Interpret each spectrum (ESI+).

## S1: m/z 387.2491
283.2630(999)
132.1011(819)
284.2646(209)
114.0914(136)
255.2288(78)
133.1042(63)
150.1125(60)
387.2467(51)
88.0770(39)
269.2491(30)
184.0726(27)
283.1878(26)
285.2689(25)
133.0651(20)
Ranked ion formulas (unconfirmed): C19H35N2O6+, score 0.24. By mass alone: 150.1125 C6H16NO3+. It comes off at 399 s.

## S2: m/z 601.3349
341.3037(999) C21H41O3+
342.3076(273)
155.0094(159) C3H8O5P+
98.9845(41) H4O4P+
173.0197(41) C3H10O6P+
184.0730(35)
261.0359(33)
343.3094(28)
335.0717(27)
267.2673(25)
Likely the lipid LPI 18:0 (C27H53O12P, [M+H]+). Estimated probability 0.78. It comes off at 412 s.

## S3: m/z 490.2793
410.3227(999) C22H45NNaO4+ loss of SO3
283.2618(297) C18H35O2+
132.1016(271) C6H14NO2+
411.3255(234)
184.0728(161)
145.1005(115) C11H13+
284.2656(93)
318.3161(71)
370.3337(64)
487.3256(40)
437.1900(35)
297.2777(31)
336.3278(30)
488.3462(29)
98.9834(28)
C22H45NNaO7S+; most likely C22H45NO7S as [M+Na]+. No structure assigned. Estimated probability 0.82. It comes off at 413 s.
Candidates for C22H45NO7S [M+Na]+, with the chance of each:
- CCCCCCCCCCCCCCCC(=O)OCCN(CCO)CCOS(=O)(=O)O (in silico) (20%)
- none of these (80%)

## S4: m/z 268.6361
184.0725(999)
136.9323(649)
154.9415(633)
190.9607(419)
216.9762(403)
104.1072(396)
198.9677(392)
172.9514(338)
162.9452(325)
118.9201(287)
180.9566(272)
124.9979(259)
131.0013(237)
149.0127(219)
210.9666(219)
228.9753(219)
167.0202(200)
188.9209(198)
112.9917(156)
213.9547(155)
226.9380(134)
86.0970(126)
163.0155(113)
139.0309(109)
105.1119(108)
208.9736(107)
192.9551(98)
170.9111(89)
No annotation. It comes off at 392 s.

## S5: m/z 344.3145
283.2611(999) C18H35O2+ loss of C2H7NO
88.0766(413) C4H10NO+
106.0865(277) C4H12NO2+
284.2648(232)
344.3141(88) C20H42NO3+ precursor
70.0679(68)
89.0808(55)
184.0704(52)
163.0762(36)
95.0861(34)
264.2671(27)
285.2687(26)
107.0872(23)
85.1038(23)
131.0847(23)
119.0827(20)
Tentatively N,N-bis(2-hydroxyethyl)hexadecanamide, CCCCCCCCCCCCCCCC(=O)N(CCO)CCO or a related isomer (C20H41NO3, [M+H]+). Estimated probability 0.51. It comes off at 402 s.
Candidates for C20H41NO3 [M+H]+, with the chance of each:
- N,N-bis(2-hydroxyethyl)hexadecanamide, CCCCCCCCCCCCCCCC(=O)N(CCO)CCO (23%)
- 2-(2-hydroxyethylamino)ethyl hexadecanoate, CCCCCCCCCCCCCCCC(=O)OCCNCCO (in silico) (5%)
- none of these (72%)

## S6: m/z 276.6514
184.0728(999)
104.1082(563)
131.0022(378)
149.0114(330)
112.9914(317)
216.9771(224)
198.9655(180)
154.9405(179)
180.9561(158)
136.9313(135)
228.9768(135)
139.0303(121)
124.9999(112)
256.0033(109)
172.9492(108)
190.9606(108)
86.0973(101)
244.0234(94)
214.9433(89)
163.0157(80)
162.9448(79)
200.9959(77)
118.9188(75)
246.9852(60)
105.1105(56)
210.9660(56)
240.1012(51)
Not annotated. It comes off at 384 s.

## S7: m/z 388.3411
283.2621(999) C18H35O2+
132.1015(758) C6H14NO2+
388.3409(231) C22H46NO4+ precursor
284.2654(166)
114.0913(85) C6H12NO+
150.1121(61) C6H16NO3+
88.0770(51)
133.1049(51)
70.0684(25)
285.2682(22)
Likely 2-[bis(2-hydroxyethyl)amino]ethyl hexadecanoate, CCCCCCCCCCCCCCCC(=O)OCCN(CCO)CCO or a close isomer (C22H45NO4, [M+H]+). Likely class: Fatty Acyls. Estimated probability 0.71. It comes off at 400 s.
Candidates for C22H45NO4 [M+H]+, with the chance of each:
- 2-[bis(2-hydroxyethyl)amino]ethyl hexadecanoate, CCCCCCCCCCCCCCCC(=O)OCCN(CCO)CCO (71%)
- none of these (29%)

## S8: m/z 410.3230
410.3226(999) C22H45NNaO4+ precursor
132.1014(767) C6H14NO2+
119.0848(81) C9H11+
133.1027(77)
184.0691(34)
135.0784(26)
107.0851(25)
295.2633(23)
154.9412(23)
215.9918(23)
371.2619(22)
172.9532(22)
Best ion formula, uncertain: C22H45NNaO4+. This scan alone may not settle the call. Estimated probability 0.71. It comes off at 402 s.
Candidates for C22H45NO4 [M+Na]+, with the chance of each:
- 2-[bis(2-hydroxyethyl)amino]ethyl hexadecanoate, CCCCCCCCCCCCCCCC(=O)OCCN(CCO)CCO (29%)
- none of these (71%)

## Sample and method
Species: Mus musculus
Mass spectrometer: impact
Preparation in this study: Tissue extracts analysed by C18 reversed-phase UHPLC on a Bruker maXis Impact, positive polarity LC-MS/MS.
This injection: method: C18 RP-UHPLC positive maXis Impact; treatment: GBS colonization; material: uterus
